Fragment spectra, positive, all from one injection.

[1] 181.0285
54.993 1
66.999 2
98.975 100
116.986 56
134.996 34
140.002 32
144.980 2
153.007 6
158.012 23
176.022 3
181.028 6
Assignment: Reads as calcium adduct ion (CaC6H9N2O2+). It comes off at 8.4 min.

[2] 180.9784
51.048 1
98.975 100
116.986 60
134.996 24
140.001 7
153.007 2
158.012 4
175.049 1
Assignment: Likely inorganic or metal-containing ion. It comes off at 8.5 min.

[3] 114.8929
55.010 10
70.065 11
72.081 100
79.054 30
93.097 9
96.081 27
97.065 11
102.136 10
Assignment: Formula: undetermined. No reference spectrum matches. It comes off at 8.7 min.

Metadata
Instrument: Thermo Fusion
Run details: run type: blank
Project: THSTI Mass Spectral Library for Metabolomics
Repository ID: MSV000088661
